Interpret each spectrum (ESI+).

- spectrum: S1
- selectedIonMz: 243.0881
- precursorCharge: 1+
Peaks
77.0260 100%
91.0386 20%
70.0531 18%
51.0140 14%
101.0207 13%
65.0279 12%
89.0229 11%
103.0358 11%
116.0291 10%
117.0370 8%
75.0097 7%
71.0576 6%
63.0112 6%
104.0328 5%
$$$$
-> C12H10N4O2, seen as [M+H]+; assigned to lumichrome, Cc1cc2nc3[nH]c(=O)[nH]c(=O)c3nc2cc1C. Class: Pteridines and derivatives. This scan alone may not settle the call. Confidence 0.91. Retention time: 1.3 min.
Ranked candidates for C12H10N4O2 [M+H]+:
- lumichrome, Cc1cc2nc3[nH]c(=O)[nH]c(=O)c3nc2cc1C (0.91)
- not listed (0.09)

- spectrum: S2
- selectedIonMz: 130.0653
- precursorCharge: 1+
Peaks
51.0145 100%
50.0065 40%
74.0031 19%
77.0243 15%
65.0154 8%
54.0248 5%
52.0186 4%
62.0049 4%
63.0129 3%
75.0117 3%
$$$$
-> Best ion formula, uncertain: C9H8N+. Much of the strong signal is not assigned to this ion. Retention time: 1.3 min.

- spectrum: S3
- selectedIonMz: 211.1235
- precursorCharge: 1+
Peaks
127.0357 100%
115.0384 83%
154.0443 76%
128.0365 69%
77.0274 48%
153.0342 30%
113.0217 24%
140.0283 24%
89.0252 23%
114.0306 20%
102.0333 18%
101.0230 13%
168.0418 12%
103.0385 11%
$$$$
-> Best ion formula, uncertain: C14H15N2+. This scan alone may not settle the call. Much of the strong signal is not assigned to this ion. Retention time: 1.3 min.

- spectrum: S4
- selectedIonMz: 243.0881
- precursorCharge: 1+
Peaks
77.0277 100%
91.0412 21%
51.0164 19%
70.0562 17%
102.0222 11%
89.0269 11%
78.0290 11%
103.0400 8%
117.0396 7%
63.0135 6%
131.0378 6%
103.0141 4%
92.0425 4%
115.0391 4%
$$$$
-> Ion formula C12H11N4O2+; adduct and structure open. This scan alone may not settle the call. Much of the strong signal is not assigned to this ion. Retention time: 1.3 min.

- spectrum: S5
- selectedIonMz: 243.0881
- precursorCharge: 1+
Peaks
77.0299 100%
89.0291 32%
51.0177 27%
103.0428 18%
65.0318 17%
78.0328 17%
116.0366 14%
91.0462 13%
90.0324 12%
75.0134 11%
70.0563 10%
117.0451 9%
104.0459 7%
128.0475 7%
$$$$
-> Best ion formula, uncertain: C12H11N4O2+. This scan alone may not settle the call. Much of the strong signal is not assigned to this ion. Retention time: 1.3 min.

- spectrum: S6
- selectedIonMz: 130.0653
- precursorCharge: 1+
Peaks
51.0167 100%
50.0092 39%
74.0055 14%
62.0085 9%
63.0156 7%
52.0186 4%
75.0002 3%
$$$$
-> Best ion formula, uncertain: C9H8N+. Much of the strong signal is not assigned to this ion. Retention time: 1.3 min.

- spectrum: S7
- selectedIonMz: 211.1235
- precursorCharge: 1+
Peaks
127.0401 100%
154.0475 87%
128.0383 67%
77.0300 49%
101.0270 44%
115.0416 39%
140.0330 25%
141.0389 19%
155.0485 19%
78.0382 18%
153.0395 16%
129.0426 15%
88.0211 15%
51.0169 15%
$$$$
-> Best ion formula, uncertain: C14H15N2+. This scan alone may not settle the call. Much of the strong signal is not assigned to this ion. Retention time: 1.3 min.

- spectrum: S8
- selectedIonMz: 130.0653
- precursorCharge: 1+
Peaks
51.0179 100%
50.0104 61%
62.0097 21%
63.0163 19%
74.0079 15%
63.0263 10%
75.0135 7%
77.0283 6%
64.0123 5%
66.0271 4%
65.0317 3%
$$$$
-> Best ion formula, uncertain: C9H8N+. Much of the strong signal is not assigned to this ion. Retention time: 1.3 min.

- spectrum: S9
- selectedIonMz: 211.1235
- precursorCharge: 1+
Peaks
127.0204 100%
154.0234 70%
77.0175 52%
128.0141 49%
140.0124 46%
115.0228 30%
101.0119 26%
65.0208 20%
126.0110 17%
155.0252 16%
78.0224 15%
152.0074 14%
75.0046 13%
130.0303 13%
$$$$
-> Ion formula C14H15N2+; adduct and structure open. This scan alone may not settle the call. Much of the strong signal is not assigned to this ion. Retention time: 1.3 min.

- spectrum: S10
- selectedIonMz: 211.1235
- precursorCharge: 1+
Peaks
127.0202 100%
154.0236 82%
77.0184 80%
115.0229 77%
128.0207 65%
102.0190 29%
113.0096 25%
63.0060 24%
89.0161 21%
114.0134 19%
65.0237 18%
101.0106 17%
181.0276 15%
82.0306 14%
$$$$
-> Ion formula C14H15N2+; adduct and structure open. This scan alone may not settle the call. Much of the strong signal is not assigned to this ion. Retention time: 1.3 min.

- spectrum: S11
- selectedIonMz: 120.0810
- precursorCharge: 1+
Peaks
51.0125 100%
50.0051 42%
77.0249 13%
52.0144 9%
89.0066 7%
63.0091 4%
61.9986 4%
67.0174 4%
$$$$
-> Best ion formula, uncertain: C8H10N+. This scan alone may not settle the call. Much of the strong signal is not assigned to this ion. Retention time: 1.4 min.

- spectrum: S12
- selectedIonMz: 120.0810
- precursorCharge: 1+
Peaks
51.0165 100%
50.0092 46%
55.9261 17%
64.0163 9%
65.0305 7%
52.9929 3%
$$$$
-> Best ion formula, uncertain: C8H10N+. Much of the strong signal is not assigned to this ion. Retention time: 1.4 min.

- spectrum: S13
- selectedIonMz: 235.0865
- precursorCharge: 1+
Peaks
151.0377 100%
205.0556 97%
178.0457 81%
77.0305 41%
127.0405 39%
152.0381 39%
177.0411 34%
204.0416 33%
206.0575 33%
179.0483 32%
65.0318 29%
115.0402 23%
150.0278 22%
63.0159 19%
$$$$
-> Best ion formula, uncertain: C15H11N2O+. This scan alone may not settle the call. Much of the strong signal is not assigned to this ion. Retention time: 1.4 min.

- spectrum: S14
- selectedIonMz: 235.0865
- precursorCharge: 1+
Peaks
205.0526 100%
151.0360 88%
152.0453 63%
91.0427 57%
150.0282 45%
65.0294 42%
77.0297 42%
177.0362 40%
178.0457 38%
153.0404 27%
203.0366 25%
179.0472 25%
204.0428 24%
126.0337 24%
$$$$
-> Best ion formula, uncertain: C15H11N2O+. This scan alone may not settle the call. Much of the strong signal is not assigned to this ion. Retention time: 1.4 min.

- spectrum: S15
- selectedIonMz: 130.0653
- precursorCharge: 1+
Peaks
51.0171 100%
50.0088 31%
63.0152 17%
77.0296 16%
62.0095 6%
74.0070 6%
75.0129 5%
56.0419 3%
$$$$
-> Best ion formula, uncertain: C9H8N+. Much of the strong signal is not assigned to this ion. Retention time: 1.4 min.

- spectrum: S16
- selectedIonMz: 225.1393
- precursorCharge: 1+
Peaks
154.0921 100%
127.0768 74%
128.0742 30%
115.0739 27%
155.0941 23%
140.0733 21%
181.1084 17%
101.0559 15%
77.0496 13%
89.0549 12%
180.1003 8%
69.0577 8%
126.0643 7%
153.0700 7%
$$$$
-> Ion formula C15H17N2+; adduct and structure open. This scan alone may not settle the call. Much of the strong signal is not assigned to this ion. Retention time: 1.4 min.

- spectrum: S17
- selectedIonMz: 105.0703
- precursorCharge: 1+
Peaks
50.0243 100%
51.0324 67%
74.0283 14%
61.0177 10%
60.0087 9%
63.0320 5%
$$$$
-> Best ion formula, uncertain: C8H9+. Much of the strong signal is not assigned to this ion. Retention time: 1.4 min.

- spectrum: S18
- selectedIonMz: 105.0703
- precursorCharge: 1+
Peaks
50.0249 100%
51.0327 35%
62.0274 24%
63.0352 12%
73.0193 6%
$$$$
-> Best ion formula, uncertain: C8H9+. Much of the strong signal is not assigned to this ion. Retention time: 1.4 min.

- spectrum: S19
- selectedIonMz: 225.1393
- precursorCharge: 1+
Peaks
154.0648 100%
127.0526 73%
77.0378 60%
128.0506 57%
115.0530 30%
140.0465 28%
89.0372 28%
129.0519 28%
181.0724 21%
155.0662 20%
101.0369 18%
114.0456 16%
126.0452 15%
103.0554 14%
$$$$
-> Likely formula C15H16N2 ([M+H]+, ion C15H17N2+). Confidence 0.82. Retention time: 1.4 min.
Ranked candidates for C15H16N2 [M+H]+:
- 1-butyl-9H-pyrido[3,4-b]indole, CCCCc1nccc2c1[nH]c1ccccc12 (0.23)
- 1-(2-methylpropyl)-9H-pyrido[3,4-b]indole, CC(C)Cc1nccc2c1[nH]c1ccccc12 (0.17)
- not listed (0.60)
Peaks:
- 77.0378 = C6H5+
- 89.0372 = C7H5+
- 101.0369 = C8H5+
- 103.0554 = C8H7+
- 115.0530 = C9H7+
- 127.0526 = C10H7+ (loss of C5H10N2)
- 128.0506 = C9H6N+ (loss of C6H11N)
- 154.0648 = C11H8N+ (loss of C4H9N)

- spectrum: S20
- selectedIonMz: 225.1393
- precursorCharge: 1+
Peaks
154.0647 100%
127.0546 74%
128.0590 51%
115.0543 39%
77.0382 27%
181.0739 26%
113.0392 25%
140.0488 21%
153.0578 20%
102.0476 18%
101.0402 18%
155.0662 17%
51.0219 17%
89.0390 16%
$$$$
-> Likely formula C15H16N2 ([M+H]+, ion C15H17N2+). Confidence 0.80. Retention time: 1.4 min.
Ranked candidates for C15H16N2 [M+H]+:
- 1-butyl-9H-pyrido[3,4-b]indole, CCCCc1nccc2c1[nH]c1ccccc12 (0.23)
- 1-(2-methylpropyl)-9H-pyrido[3,4-b]indole, CC(C)Cc1nccc2c1[nH]c1ccccc12 (0.17)
- not listed (0.60)
Peaks:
- 51.0219 = C4H3+
- 77.0382 = C6H5+
- 89.0390 = C7H5+
- 113.0392 = C9H5+
- 115.0543 = C9H7+
- 127.0546 = C10H7+ (loss of C5H10N2)
- 140.0488 = C10H6N+ (loss of C5H11N)
- 154.0647 = C11H8N+ (loss of C4H9N)
- 181.0739 = C12H9N2+ (loss of C3H8)

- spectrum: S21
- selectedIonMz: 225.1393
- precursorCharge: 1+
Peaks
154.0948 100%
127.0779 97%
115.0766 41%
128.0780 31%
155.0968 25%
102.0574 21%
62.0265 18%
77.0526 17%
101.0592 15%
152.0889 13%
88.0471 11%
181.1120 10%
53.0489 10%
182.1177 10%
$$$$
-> Ion formula C15H17N2+; adduct and structure open. This scan alone may not settle the call. Much of the strong signal is not assigned to this ion. Retention time: 1.4 min.

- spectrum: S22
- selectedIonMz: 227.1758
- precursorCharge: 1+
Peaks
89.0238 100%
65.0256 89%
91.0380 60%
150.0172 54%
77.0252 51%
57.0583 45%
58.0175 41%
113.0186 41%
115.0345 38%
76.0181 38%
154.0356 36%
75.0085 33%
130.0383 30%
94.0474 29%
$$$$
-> Best ion formula, uncertain: C12H23N2O2+. This scan alone may not settle the call. Much of the strong signal is not assigned to this ion. Retention time: 1.5 min.

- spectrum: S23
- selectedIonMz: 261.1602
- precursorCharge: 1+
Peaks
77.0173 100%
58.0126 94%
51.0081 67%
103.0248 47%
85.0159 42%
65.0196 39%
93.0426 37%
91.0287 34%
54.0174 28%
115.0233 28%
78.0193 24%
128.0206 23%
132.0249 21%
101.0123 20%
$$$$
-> Best ion formula, uncertain: C15H21N2O2+. This scan alone may not settle the call. Much of the strong signal is not assigned to this ion. Retention time: 1.5 min.

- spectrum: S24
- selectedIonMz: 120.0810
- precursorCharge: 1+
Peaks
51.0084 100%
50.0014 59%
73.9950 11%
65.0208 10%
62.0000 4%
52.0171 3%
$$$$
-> Best ion formula, uncertain: C8H10N+. This scan alone may not settle the call. Much of the strong signal is not assigned to this ion. Retention time: 1.5 min.

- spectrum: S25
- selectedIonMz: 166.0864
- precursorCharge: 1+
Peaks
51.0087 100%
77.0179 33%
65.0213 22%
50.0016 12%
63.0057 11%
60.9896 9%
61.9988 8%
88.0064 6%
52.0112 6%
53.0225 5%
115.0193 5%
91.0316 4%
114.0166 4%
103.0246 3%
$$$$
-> Likely formula C9H11NO2 ([M+H]+, ion C9H12NO2+). Confidence 0.89. Retention time: 1.5 min.
Ranked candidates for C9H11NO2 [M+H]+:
- 4-(Dimethylamino)benzoic acid, CN(C)c1ccc(C(=O)O)cc1 (0.17)
- Phenylalanine, NC(Cc1ccccc1)C(=O)O (0.11)
- Methyl 2-(methylamino)benzoate, CNc1ccccc1C(=O)OC (0.03)
- not listed (0.69)
Peaks:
- 50.0016 = C3N+

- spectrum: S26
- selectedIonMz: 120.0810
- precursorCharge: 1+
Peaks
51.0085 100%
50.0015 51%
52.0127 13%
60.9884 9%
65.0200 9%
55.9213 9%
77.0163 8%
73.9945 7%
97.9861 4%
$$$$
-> Best ion formula, uncertain: C8H10N+. This scan alone may not settle the call. Much of the strong signal is not assigned to this ion. Retention time: 1.5 min.

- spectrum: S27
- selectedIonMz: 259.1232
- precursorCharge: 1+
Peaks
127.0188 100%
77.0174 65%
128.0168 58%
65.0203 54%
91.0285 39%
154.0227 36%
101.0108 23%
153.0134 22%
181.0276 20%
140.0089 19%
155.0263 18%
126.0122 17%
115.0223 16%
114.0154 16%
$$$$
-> Ion formula C18H15N2+; adduct and structure open. This scan alone may not settle the call. Much of the strong signal is not assigned to this ion. Retention time: 1.5 min.

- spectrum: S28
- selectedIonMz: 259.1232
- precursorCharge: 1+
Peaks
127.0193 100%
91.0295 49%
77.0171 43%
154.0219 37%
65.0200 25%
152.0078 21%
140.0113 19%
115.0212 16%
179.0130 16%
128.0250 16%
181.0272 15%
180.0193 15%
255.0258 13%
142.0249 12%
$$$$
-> Ion formula C18H15N2+; adduct and structure open. This scan alone may not settle the call. Much of the strong signal is not assigned to this ion. Retention time: 1.5 min.

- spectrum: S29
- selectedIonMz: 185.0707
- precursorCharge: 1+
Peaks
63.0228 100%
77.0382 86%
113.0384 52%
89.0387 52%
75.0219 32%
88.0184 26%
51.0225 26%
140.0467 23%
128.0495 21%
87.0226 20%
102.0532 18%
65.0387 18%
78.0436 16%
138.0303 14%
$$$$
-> Likely formula C11H8N2O ([M+H]+, ion C11H9N2O+). Confidence 0.86. Retention time: 1.5 min.
Peaks:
- 51.0225 = C4H3+
- 63.0228 = C5H3+
- 65.0387 = C5H5+
- 77.0382 = C6H5+
- 89.0387 = C7H5+ (loss of C4H4N2O)
- 113.0384 = C9H5+ (loss of C2H4N2O)
- 128.0495 = C9H6N+ (loss of C2H3NO)

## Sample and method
Organism or sample type: Antarctic bacteria
Instrument: Agilent QTOF
Medium: M2
Title: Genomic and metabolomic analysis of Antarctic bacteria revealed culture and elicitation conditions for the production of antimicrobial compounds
